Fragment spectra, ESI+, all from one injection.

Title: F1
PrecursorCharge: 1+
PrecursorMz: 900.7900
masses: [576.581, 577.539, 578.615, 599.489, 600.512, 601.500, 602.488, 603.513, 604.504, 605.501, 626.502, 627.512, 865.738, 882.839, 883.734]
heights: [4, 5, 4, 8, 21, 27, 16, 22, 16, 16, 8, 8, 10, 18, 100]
Ion formula C57H104NO6+; adduct and structure open. The selected precursor is its M+2 isotope peak. Observed at 27.4 min.

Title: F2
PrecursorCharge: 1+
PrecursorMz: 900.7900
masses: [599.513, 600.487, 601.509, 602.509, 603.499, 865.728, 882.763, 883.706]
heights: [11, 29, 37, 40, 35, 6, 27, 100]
Ion formula C57H104NO6+; adduct and structure open. The selected precursor is its M+2 isotope peak. Observed at 27.2 min.

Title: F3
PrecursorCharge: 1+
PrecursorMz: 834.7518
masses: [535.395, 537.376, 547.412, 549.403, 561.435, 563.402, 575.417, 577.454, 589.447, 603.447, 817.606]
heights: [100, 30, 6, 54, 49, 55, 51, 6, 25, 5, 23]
Ion formula probably C52H100NO6+. Much of the strong signal is not assigned to this ion. Observed at 27.3 min.

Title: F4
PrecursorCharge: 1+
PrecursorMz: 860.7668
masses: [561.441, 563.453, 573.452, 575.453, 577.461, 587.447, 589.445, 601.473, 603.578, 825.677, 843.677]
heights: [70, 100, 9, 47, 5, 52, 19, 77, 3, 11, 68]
Ion formula probably C54H102NO6+. A better scan would help confirm this. Much of the strong signal is not assigned to this ion. Observed at 27.4 min.

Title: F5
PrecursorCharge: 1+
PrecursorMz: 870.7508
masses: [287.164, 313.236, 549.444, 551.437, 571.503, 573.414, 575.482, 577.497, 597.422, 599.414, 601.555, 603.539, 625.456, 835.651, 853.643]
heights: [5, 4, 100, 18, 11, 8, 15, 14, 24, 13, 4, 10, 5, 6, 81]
Ion formula probably C55H100NO6+. Much of the strong signal is not assigned to this ion. Observed at 27.1 min.

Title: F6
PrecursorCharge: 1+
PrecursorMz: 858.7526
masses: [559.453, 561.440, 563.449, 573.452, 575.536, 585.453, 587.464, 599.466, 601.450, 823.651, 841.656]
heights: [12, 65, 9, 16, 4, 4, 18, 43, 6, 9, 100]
Ion formula C54H100NO6+; adduct and structure open. A better scan would help confirm this. Much of the strong signal is not assigned to this ion. Observed at 26.9 min.

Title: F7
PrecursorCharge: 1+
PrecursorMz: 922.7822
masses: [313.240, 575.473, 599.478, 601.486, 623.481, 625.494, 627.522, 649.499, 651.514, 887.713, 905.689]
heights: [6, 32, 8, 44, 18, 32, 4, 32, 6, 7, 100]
Ion formula probably C59H104NO6+. Much of the strong signal is not assigned to this ion. Observed at 27.0 min.

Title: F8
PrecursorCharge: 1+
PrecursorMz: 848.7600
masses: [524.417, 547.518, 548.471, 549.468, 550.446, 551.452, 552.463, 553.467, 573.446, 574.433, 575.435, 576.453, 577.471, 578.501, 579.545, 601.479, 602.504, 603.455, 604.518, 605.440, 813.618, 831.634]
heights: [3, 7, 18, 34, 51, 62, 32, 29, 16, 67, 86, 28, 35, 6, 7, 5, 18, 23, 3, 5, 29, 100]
Ion formula probably C53H100NO6+. The selected precursor is its M+2 isotope peak. Observed at 27.3 min.

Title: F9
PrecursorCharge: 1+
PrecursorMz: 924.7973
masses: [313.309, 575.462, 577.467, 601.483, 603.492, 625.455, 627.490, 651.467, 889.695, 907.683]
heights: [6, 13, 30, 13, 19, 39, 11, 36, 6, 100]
Ion formula C59H106NO6+; adduct and structure open. A better scan would help confirm this. Much of the strong signal is not assigned to this ion. Observed at 27.4 min.

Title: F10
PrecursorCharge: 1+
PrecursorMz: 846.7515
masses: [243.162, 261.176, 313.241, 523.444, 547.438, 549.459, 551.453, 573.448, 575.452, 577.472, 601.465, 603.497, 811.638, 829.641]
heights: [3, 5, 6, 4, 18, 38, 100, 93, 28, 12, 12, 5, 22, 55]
Ion formula C53H100NO6+; adduct and structure open. A better scan would help confirm this. Much of the strong signal is not assigned to this ion. Observed at 27.4 min.

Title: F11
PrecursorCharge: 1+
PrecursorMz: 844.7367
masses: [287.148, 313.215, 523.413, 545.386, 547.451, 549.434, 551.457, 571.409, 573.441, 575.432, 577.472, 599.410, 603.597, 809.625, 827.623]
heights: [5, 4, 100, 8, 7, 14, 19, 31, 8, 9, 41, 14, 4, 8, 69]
Ion formula probably C53H98NO6+. A better scan would help confirm this. Much of the strong signal is not assigned to this ion. Observed at 27.0 min.

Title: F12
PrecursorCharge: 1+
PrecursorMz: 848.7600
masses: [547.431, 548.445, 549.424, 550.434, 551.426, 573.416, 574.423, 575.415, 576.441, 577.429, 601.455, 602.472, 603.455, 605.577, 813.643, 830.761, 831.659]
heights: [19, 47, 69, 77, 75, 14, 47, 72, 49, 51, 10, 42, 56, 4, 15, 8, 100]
Ion formula probably C53H100NO6+. The selected precursor is its M+2 isotope peak. Observed at 27.1 min.

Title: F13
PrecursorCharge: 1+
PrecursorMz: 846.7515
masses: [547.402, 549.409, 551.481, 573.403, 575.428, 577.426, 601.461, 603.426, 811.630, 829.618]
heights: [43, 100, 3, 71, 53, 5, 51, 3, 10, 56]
Ion formula C53H100NO6+; adduct and structure open. A better scan would help confirm this. Much of the strong signal is not assigned to this ion. Observed at 27.2 min.

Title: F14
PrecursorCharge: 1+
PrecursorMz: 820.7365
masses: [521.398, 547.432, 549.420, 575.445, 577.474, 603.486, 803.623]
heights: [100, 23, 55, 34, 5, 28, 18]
Ion formula C51H98NO6+; adduct and structure open. A better scan would help confirm this. Much of the strong signal is not assigned to this ion. Observed at 27.0 min.

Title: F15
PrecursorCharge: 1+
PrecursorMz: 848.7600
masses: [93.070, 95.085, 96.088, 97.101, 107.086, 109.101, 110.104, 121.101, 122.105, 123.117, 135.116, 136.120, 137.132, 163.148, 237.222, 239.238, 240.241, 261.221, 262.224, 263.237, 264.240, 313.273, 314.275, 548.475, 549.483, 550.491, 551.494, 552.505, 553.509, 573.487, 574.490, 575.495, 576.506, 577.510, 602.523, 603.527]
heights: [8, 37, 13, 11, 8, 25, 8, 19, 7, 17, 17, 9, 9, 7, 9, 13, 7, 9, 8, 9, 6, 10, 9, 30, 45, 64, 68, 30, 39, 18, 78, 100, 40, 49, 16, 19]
Ion formula C53H100NO6+; adduct and structure open. The selected precursor is its M+2 isotope peak. Observed at 27.3 min.

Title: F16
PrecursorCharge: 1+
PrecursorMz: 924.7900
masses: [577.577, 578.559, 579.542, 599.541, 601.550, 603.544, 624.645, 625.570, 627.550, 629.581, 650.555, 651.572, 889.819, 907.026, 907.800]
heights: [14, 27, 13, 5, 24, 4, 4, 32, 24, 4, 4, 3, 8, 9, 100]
Ion formula probably C59H104NO6+. The selected precursor is its M+2 isotope peak. Observed at 27.3 min.

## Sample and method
Sample origin: Homo sapiens
Mass spectrometer: LTQ Velos ETD
Material: blood plasma
Method: LC-MS/MS lipidomics positive mode
Clinical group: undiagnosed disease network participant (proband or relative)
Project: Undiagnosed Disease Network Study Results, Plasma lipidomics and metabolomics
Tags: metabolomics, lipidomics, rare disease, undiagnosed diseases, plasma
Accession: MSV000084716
